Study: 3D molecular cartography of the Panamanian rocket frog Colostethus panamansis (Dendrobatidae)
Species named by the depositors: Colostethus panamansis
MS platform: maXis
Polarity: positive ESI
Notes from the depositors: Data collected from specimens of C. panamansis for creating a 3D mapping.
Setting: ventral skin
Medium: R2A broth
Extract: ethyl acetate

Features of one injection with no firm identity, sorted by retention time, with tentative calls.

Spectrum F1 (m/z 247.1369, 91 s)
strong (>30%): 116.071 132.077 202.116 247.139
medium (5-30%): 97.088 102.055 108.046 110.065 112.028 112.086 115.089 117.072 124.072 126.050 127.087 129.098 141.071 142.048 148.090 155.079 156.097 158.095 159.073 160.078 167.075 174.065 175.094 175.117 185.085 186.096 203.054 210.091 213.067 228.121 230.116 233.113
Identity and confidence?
Mass differences fit CH3NO to 202.116. Low-mass fragments fit 102.055 C4H8NO2+. No formula scored well. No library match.

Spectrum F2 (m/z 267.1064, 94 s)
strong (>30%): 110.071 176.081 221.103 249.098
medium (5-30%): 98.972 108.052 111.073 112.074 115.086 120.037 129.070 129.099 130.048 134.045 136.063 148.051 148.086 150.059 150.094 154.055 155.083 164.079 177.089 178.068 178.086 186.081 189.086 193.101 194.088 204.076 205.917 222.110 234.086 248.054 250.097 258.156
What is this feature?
Low-mass fragments fit 115.086 C5H11N2O+. Candidate ion formulas, none certain: C9H16N4NaO4+ (score 0.10, explains 76%). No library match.

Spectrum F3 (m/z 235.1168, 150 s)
strong (>30%): 110.070 [C5H8N3+] 162.102 [C9H12N3+] 235.119 [C11H15N4O2+ precursor]
medium (5-30%): 110.103 111.080 [C7H11O+] 129.101 137.073 154.067 166.061 [C7H8N3O2+] 190.098 [C10H12N3O+] 207.124 [C10H15N4O+] 217.107 [C11H13N4O+]
weak (<5%): 123.051 130.006 138.066 145.941 150.090 153.014 155.077 163.107 167.059 171.019 171.082 173.009 176.079 180.981 185.098 191.100 192.028 196.059 198.082 202.102 204.919 205.923 218.096
Identity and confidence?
[M+H]+ of C11H14N4O2; best candidate, uncertain: Cyclo(his-pro), O=C1C(Cc2cnc[nH]2)N=C(O)C2CCCN12. Class: Carboxylic acids and derivatives. (p = 0.56).
Candidates for C11H14N4O2 [M+H]+, with the chance of each: 56% Cyclo(his-pro), O=C1C(Cc2cnc[nH]2)N=C(O)C2CCCN12; 44% something else

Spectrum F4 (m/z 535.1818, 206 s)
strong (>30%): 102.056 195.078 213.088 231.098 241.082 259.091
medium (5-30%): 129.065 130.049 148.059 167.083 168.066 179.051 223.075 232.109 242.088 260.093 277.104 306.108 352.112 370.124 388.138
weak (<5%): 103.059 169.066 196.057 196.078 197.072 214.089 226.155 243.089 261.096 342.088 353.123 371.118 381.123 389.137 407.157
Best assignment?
Low-mass fragments fit 102.056 C4H8NO2+. Candidate ion formulas, none certain: C18H35N2O14S+ (score 0.11, explains 100%). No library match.

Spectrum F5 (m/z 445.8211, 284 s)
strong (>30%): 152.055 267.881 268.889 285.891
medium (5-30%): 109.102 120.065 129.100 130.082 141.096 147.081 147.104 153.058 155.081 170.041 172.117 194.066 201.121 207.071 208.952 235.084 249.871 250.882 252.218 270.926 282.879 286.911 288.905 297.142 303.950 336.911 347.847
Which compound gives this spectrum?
Mass differences fit H3PO4 to 347.847. Low-mass fragments fit 109.102 C8H13+. No formula scored well. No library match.

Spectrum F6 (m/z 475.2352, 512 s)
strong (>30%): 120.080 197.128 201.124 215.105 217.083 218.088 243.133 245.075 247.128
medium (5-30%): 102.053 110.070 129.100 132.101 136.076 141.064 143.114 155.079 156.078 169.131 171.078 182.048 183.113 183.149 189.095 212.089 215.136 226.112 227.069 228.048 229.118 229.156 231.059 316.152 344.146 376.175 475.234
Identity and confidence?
Low-mass fragments fit 102.053 C4H8NO2+. No formula scored well. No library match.

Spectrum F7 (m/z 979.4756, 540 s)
strong (>30%): 979.484 [C45H68N10NaO13+ precursor]
medium (5-30%): 314.168 315.177 348.069
weak (<5%): 136.062 138.055 [C7H8NO2+] 164.069 197.128 204.093 229.095 229.153 230.108 244.124 254.086 258.103 286.143 292.106 386.215 403.204 434.207 435.192 436.253 439.190 439.283 474.206 479.200 531.255 592.303 617.337 626.284 644.339 646.349 663.770 880.413 958.497 977.468
What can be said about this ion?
Best ion formula, uncertain: C45H68N10NaO13+. This ion alone may not settle the call. (p = 0.56)

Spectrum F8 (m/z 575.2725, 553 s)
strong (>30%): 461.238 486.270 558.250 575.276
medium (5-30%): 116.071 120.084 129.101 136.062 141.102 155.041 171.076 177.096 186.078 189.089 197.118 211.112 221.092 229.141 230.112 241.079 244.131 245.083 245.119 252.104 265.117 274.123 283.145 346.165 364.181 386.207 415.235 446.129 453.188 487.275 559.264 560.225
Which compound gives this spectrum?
Mass differences fit NH3 to 558.250. Low-mass fragments fit 116.071 C5H10NO2+. No formula scored well. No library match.

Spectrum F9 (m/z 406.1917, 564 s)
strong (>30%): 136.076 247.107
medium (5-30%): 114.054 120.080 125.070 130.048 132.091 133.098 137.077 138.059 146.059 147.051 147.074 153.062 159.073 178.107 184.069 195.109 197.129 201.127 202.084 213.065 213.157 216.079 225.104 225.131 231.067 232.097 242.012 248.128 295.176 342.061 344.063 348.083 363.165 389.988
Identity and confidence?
No formula scored well. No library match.

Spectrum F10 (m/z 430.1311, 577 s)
strong (>30%): 296.077 430.135 [C19H20N5O7+ precursor]
medium (5-30%): 297.077 412.124 [C19H18N5O6+]
weak (<5%): 183.054 251.053 253.072 279.053 394.113 413.126
What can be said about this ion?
Ion C19H20N5O7+, likely [M+H]+ of C19H19N5O7; structure open. Class: Pteridines and derivatives. (p = 0.86).
Candidates for C19H19N5O7 [M+H]+, with the chance of each: 50% O=c1[nH]c(=O)c2nc(-c3c[nH]c4ccccc34)c(=O)n(CC(O)C(O)C(O)CO)c2[nH]1; 50% something else

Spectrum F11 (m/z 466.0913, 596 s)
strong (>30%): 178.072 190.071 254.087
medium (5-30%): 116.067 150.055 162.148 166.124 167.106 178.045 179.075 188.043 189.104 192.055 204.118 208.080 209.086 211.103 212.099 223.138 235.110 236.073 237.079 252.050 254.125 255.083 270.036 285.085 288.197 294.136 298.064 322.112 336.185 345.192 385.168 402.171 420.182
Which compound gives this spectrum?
Low-mass fragments fit 162.148 C8H20NO2+. Candidate ion formulas, none certain: C19H20N3O9S+ (score 0.35, explains 86%). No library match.

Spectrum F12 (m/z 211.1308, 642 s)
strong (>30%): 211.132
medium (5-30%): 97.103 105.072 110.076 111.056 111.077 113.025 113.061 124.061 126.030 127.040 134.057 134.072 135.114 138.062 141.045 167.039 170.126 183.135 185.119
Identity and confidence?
Mass differences fit CO to 183.135. No formula scored well. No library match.

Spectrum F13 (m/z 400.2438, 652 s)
strong (>30%): 150.054 [C8H8NO2+]
medium (5-30%): 106.064 [C7H8N+] 134.059 [C8H8NO+] 159.121 190.089 364.227 [C24H30NO2+] 365.231 382.235 [C24H32NO3+] 383.243
weak (<5%): 109.062 110.074 133.097 135.059 137.098 145.107 151.058 157.108 160.107 162.130 174.097 175.113 177.120 191.088 198.023 217.185 225.097 239.174 243.134 256.172 268.167 298.132 314.233 336.225 337.246 346.216 356.174
What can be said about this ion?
Ion C24H34NO4+, likely [M+H]+ of C24H33NO4; structure open. (p = 0.83).
Candidates for C24H33NO4 [M+H]+, with the chance of each: 17% CC(=CCCC(C)=CCc1cc(C(=O)O)ccc1N)CCC=C(C)CCC(=O)O (in silico); 83% something else

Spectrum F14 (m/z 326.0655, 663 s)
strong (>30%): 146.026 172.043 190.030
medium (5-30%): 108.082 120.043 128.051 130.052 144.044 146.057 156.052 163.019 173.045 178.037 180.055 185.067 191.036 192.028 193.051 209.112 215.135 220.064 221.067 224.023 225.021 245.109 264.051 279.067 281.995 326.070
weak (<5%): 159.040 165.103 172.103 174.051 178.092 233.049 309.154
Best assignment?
Low-mass fragments fit 108.082 C7H10N+. No formula scored well. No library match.

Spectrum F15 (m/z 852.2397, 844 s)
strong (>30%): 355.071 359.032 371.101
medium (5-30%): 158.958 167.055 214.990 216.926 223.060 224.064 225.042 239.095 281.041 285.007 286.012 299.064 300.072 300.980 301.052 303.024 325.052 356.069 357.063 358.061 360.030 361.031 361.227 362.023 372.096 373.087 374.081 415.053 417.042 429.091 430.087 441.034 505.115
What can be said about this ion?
Reads as siloxane background ion. (p = 0.95)

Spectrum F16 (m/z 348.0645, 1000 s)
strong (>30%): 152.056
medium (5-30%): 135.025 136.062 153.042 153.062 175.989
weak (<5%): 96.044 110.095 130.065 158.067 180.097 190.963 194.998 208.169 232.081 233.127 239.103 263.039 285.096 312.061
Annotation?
Candidate ion formulas, none certain: C15H14N3O5S+ (score 0.38, explains 89%). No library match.

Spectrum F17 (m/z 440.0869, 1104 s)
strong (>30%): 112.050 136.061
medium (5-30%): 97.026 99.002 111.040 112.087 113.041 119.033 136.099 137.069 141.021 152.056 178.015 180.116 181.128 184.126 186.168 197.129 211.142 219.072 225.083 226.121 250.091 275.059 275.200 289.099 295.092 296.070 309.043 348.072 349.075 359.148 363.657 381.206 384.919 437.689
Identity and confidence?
No formula scored well. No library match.
